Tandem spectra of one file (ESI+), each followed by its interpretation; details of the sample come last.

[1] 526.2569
strong (>30%): 89.0596 98.0600 [C5H8NO+] 110.0964 [C7H12N+] 128.1069 [C7H14NO+] 154.0862 [C8H12NO2+] 392.1992 [C22H31ClNO3+] 412.2487 [C25H34NO4+] 430.2591 [C25H36NO5+ (loss of C2H5ClO2)] 466.2424
medium (5-30%): 97.0647 [C6H9O+] 99.0440 [C5H7O2+] 133.0860 140.0683 145.1012 [C11H13+] 157.1012 [C12H13+] 159.1169 [C12H15+] 171.1168 [C13H15+] 180.1386 [C11H18NO+] 197.1324 [C15H17+] 208.1333 [C12H18NO2+] 268.1545 [C14H22NO4+] 316.2274 [C20H30NO2+] 327.2016 351.1715 [C20H28ClO3+] 394.2381 [C25H32NO3+] 396.2146 [C18H35ClNO6+] 434.2298 [C21H37ClNO6+ (loss of C6H4O)] 436.2458
Annotation: C27H41ClNO7+; most likely C27H40ClNO7 as [M+H]+. No structure assigned. tR 9.1 min.
Ranked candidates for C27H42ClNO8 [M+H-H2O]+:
10% CC(=O)OC(C)C=CC(=O)NC1CC(C)C(CC=C(C)C=CC2OC(C)(O)CC(O)(CCl)C2O)OC1C
90% something else

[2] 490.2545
strong (>30%): 98.0600 [C5H8NO+] 154.0862 [C8H12NO2+] 430.2598 447.2140
medium (5-30%): 81.0697 [C6H9+] 84.0808 [C5H10N+] 93.0695 [C7H9+] 95.0490 [C6H7O+] 95.0853 [C7H11+] 99.0440 [C5H7O2+] 107.0852 [C8H11+] 109.0649 [C7H9O+] 110.0963 [C7H12N+] 119.0853 [C9H11+] 123.0805 [C8H11O+] 125.0959 [C8H13O+] 126.0912 [C7H12NO+] 128.1070 [C7H14NO+] 145.1020 [C11H13+] 145.9979 [C2H6NNaO3P+] 157.1012 [C12H13+] 161.0962 [C11H13O+] 173.1331 [C13H17+] 208.1340 [C12H18NO2+] 332.2214 [C20H30NO3+] 367.2472 412.2508 429.2020 [C19H35NaO7P+ (loss of C2H7NO)]
Annotation: Ion formula C21H42NNaO8P+; adduct and structure open. Class: Glycerophospholipids. Another ion of the same compound would help confirm this. tR 9.2 min.

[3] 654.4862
strong (>30%): 126.0310 [C2H9NO3P+] 618.4644 [C37H65NO4P+ (loss of 2 H2O)] 636.4748 [C37H67NO5P+ (loss of H2O)]
medium (5-30%): 109.0045 [C2H6O3P+]
Annotation: C37H69NO6P+; most likely C37H68NO6P as [M+H]+. No structure assigned. Class: Prenol lipids. tR 9.2 min.
Ranked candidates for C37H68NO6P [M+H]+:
14% CC(CCC(O)C(O)C(O)COP(=O)(O)CCN)C1CCC2(C)C1CCC1(C)C2CCC2C3(C)CCCC(C)(C)C3CCC21C (in silico)
86% something else

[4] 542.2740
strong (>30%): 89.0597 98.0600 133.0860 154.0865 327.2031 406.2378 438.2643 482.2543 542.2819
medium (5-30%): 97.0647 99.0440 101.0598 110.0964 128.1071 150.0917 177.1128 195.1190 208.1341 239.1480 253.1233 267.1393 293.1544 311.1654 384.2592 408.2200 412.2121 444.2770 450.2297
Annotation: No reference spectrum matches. No confident formula. Small ions: 154.0865 C8H12NO2+, 150.0917 C9H12NO+, 133.0860 C6H13O3+, 128.1071 C7H14NO+, 110.0964 C7H12N+, 101.0598 C5H9O2+, 99.0440 C5H7O2+, 98.0600 C5H8NO+, 97.0647 C6H9O+, 89.0597 C4H9O2+. Commonly read as 133.0860 (polyethylene glycol unit), 89.0597 (polyethylene glycol unit), though other structures fit. tR 9.2 min.

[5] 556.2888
strong (>30%): 89.0591 496.2664 [C27H39NNaO6+ (loss of C2H4O2)] 556.2885 [precursor]
medium (5-30%): 74.0595 [C3H8NO+] 86.0594 [C4H8NO+] 94.0281 [C5H4NO+] 98.0595 [C5H8NO+] 107.0484 [C7H7O+] 133.0852 136.0752 [C8H10NO+] 137.0700 155.0809 182.0805 [C9H12NO3+] 210.1485 [C12H20NO2+] 240.2683 [C16H34N+] 293.1862 [C19H26NaO+] 311.1963 371.2272 426.2259 474.2836
weak (<5%): 154.0860 165.0659 169.0967 177.1119 233.0927 249.1590
Annotation: Tentatively CC(=O)OC(C)C=CC(=O)NC1CC(C)C(CC=C(C)C=CC2CC3(CC(CC(=O)O)O2)OC3C)OC1C or a related isomer (C29H43NO8, [M+Na]+). Another ion of the same compound would help confirm this. tR 9.2 min.

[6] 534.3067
strong (>30%): 83.0491 [C5H7O+] 98.0599 [C5H8NO+] 110.0964 [C7H12N+] 128.1070 [C7H14NO+] 154.0863 [C8H12NO2+] 318.2077 [C19H28NO3+] 456.2767 474.2866 [C27H40NO6+ (loss of C2H4O2)]
medium (5-30%): 81.0334 [C5H5O+] 93.0698 [C7H9+] 97.0649 [C6H9O+] 99.0440 [C5H7O2+] 105.0697 [C8H9+] 107.0854 [C8H11+] 119.0854 [C9H11+] 131.0855 [C10H11+] 143.0856 [C11H11+] 145.1014 [C11H13+] 150.0916 [C9H12NO+] 155.0701 [C8H11O3+] 157.1015 [C12H13+] 159.1169 [C12H15+] 180.1387 [C11H18NO+] 185.1336 208.1334 [C12H18NO2+] 268.1554 [C14H22NO4+] 300.1966 [C19H26NO2+] 376.2511
Annotation: Tentatively CC(=O)OC(C)C=CC(=O)NC1CC(C)C(CC=C(C)C=CC2CC3(CC(CC(=O)O)O2)OC3C)OC1C or a related isomer (C29H43NO8, [M+H]+). tR 9.2 min.
Ranked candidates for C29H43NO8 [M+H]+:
7% CCC(=O)OC(C)C=CC(=O)NC1CC(C)C(CC=C(C)C=CC2CC3(CO3)CC(CC(=O)O)O2)OC1C (in silico)
3% CC(=O)OC(C)C=CC(=O)NC1CC(C)C(CC=C(C)C=CC2OC(CC(=O)O)CC3(CO3)C2C)OC1C
3% CC(=O)OC(C)C=CC(=O)NC1CC(C)C(CC=C(C)C=CC2CC3(CC(CC(=O)O)O2)OC3C)OC1C
87% something else

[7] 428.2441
strong (>30%): 98.0600 [C5H8NO+] 154.0865 [C8H12NO2+] 208.1336 [C12H18NO2+] 428.2460 [precursor]
medium (5-30%): 81.0334 [C5H5O+] 87.0443 [C4H7O2+] 93.0700 [C7H9+] 95.0490 [C6H7O+] 99.0441 [C5H7O2+] 105.0698 [C8H9+] 107.0857 [C8H11+] 109.0282 [C6H5O2+] 109.0645 [C7H9O+] 110.0963 [C7H12N+] 126.0913 [C7H12NO+] 128.1071 [C7H14NO+] 131.0857 [C10H11+] 136.0759 [C8H10NO+] 145.1012 [C11H13+] 150.0916 [C9H12NO+] 159.0810 [C11H11O+] 171.1169 [C13H15+] 173.0966 [C12H13O+] 175.0762 [C11H11O2+] 180.1386 [C11H18NO+] 190.1229 [C12H16NO+] 193.0870 201.0914 [C13H13O2+]
Annotation: Ion formula probably C25H34NO5+. tR 9.2 min.

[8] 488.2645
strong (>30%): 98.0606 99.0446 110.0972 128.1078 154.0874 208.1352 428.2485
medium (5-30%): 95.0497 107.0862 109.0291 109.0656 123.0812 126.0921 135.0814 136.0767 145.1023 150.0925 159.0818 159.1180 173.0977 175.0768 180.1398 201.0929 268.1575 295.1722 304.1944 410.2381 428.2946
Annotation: Ion formula C27H38NO7+; adduct and structure open. This scan alone may not settle the call. tR 9.2 min.

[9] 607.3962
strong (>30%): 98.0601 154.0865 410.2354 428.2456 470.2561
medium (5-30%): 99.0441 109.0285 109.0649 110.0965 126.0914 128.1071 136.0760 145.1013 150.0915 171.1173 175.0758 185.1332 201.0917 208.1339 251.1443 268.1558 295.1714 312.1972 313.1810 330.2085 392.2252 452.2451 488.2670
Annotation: C33H55N2O8+; most likely C33H51NO8 as [M+NH4]+. No structure assigned. tR 9.2 min.

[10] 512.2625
strong (>30%): 89.0595 133.0859 452.2428 [C27H34NO5+ (loss of H5NaO2)] 512.2634 [precursor]
medium (5-30%): 98.0599 [C5H8NO+] 154.0863 [C8H12NO2+] 177.1128 327.2024 382.2004 430.2613
weak (<5%): 109.0286 [C6H5O2+] 283.1764 312.1962 372.2148
Annotation: Ion formula probably C27H39NNaO7+. tR 9.3 min.

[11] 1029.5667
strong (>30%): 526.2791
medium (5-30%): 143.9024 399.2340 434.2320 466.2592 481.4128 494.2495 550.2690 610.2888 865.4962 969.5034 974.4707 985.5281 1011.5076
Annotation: Ion formula C56H82N2NaO14+; adduct and structure open. Another ion of the same compound would help confirm this. Some main peaks are unassigned, so the spectrum may be mixed. tR 9.3 min.

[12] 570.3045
strong (>30%): 89.0602 133.0868 371.2317 [C19H33NO6+•] 570.3121
medium (5-30%): 98.0606 [C5H8NO+] 177.1135 183.1758 327.2035 340.1917 [C21H26NO3+] 394.2385 [C25H32NO3+] 412.2138 438.2674 482.2587
weak (<5%): 81.0703 87.0445 [C4H7O2+] 221.1391 283.1758 [C12H27O7+] 324.1955 [C21H26NO2+] 420.2542 [C27H34NO3+] 428.2477
Annotation: C30H45NNaO8+; most likely C30H45NO8 as [M+Na]+. No structure assigned. Another ion of the same compound would help confirm this. tR 9.3 min.

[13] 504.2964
strong (>30%): 98.0601 [C5H8NO+] 128.1071 [C7H14NO+] 154.0864 [C8H12NO2+] 444.2750 [C26H38NO5+ (loss of C2H4O2)]
medium (5-30%): 69.0699 [C5H9+] 81.0699 [C6H9+] 93.0699 [C7H9+] 95.0492 [C6H7O+] 95.0856 [C7H11+] 99.0442 [C5H7O2+] 105.0699 [C8H9+] 107.0856 [C8H11+] 110.0965 [C7H12N+] 119.0856 [C9H11+] 133.1013 [C10H13+] 145.1014 [C11H13+] 147.1170 [C11H15+] 157.1013 [C12H13+] 159.1172 [C12H15+] 171.1173 [C13H15+] 180.1386 [C11H18NO+] 185.1328 [C14H17+] 208.1336 [C12H18NO2+] 268.1552 [C14H22NO4+] 356.2588 [C23H34NO2+] 382.2751 [C25H36NO2+] 400.2856 [C25H38NO3+] 426.2650 [C26H36NO4+ (loss of C2H6O3)]
Annotation: C28H42NO7+; most likely C28H41NO7 as [M+H]+. No structure assigned. tR 9.3 min.
Ranked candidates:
18% CC(=O)OC(C)C=CC(=O)NC1CC(C)C(CC=C(C)C=CC2OC3(CC3)CC3(CO3)C2O)OC1C as [M+H]+
9% Spliceostatin B, C=C1CC(C=CC(C)=CCC2OC(C)C(NC(=O)C=CC(C)OC(C)=O)CC2C)OC(CC(=O)O)C1 as [M+H]+
3% COC1(C)CC2(CO2)C(O)C(C=CC(C)=CCC2OC(C)C(NC(=O)C=CC(C)OC(C)=O)CC2C)O1 as [M+H-H2O]+
70% something else

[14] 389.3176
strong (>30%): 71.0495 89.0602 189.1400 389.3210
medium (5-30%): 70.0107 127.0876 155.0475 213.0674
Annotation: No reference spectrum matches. Candidate ion formulas, none certain: C22H46O3P+ (77% of fragment height). Top candidate: [M+H]+ of C22H45O3P. Small ions: 89.0602 C4H9O2+, 71.0495 C4H7O+. Commonly read as 89.0602 (polyethylene glycol unit), though other structures fit. tR 9.3 min.

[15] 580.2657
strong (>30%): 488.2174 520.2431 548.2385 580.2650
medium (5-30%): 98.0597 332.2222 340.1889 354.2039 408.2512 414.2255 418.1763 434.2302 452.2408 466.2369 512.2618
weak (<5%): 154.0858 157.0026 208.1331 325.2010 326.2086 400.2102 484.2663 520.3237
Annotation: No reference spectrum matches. Candidate ion formulas, none certain: C31H38N3O8+ (95% of fragment height). Precursor loses CH4O to 548.2385, C2H4O2 to 520.2431. tR 9.3 min.

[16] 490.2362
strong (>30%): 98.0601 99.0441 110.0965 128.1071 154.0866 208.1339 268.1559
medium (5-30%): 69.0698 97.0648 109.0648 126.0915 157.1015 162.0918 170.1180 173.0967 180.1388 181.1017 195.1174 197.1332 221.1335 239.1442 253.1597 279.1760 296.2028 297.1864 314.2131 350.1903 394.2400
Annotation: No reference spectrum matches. No confident formula. Small ions: 170.1180 C9H16NO2+, 157.1015 C12H13+, 154.0866 C8H12NO2+, 128.1071 C7H14NO+, 126.0915 C7H12NO+, 110.0965 C7H12N+, 109.0648 C7H9O+, 99.0441 C5H7O2+, 98.0601 C5H8NO+, 97.0648 C6H9O+, 69.0698 C5H9+. tR 9.3 min.

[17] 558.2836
strong (>30%): 89.0597 103.0390 [C4H7O3+]
medium (5-30%): 87.0440 [C4H7O2+] 98.0601 [C5H8NO+] 99.0442 [C5H7O2+] 103.0752 [C5H11O2+] 110.0963 [C7H12N+] 128.1072 [C7H14NO+] 131.0703 [C6H11O3+] 133.0861 142.9482 147.0652 [C6H11O4+] 154.0864 [C8H12NO2+] 177.1129 208.1337 [C12H18NO2+] 268.1554 [C14H22NO4+] 279.1755 [C20H23O+] 297.1882 332.2232 [C20H30NO3+] 394.2401 412.2520 429.2360 448.2284 466.2383
weak (<5%): 221.1354 253.1613 454.2614 498.2678
Annotation: Ion formula probably C28H45ClNO8+. tR 9.3 min.
Ranked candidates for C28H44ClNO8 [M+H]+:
29% COC1(C)CC(O)(CCl)C(O)C(C=CC(C)=CCC2OC(C)C(NC(=O)C=CC(C)OC(C)=O)CC2C)O1
71% something else

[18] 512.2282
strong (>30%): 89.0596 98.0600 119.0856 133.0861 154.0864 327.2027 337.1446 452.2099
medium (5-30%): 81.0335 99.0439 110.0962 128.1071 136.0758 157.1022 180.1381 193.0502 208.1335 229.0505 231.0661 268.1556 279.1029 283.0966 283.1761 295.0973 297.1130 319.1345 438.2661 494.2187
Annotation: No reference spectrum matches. No confident formula. Small ions: 154.0864 C8H12NO2+, 136.0758 C8H10NO+, 133.0861 C6H13O3+, 128.1071 C7H14NO+, 119.0856 C9H11+, 110.0962 C7H12N+, 99.0439 C5H7O2+, 98.0600 C5H8NO+, 89.0596 C4H9O2+, 81.0335 C5H5O+. Commonly read as 136.0758 (tyrosine immonium), 133.0861 (polyethylene glycol unit), 89.0596 (polyethylene glycol unit), though other structures fit. tR 9.4 min.

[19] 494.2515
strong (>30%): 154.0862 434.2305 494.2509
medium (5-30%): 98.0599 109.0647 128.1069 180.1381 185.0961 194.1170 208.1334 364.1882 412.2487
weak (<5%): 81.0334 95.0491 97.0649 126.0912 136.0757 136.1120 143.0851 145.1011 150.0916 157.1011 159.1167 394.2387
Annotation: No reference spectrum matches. Candidate ion formulas, none certain: C27H37NNaO6+ (100% of fragment height). Precursor loses C2H4O2 to 434.2305. Small ions: 154.0862 C8H12NO2+, 128.1069 C7H14NO+, 109.0647 C7H9O+, 98.0599 C5H8NO+. tR 9.4 min.

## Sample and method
Species: Burkholderia
Instrument: Orbitrap ID-X
Method: Orbitrap ID-X LC-MS/MS
Medium: M9
Extract: butanol
Study: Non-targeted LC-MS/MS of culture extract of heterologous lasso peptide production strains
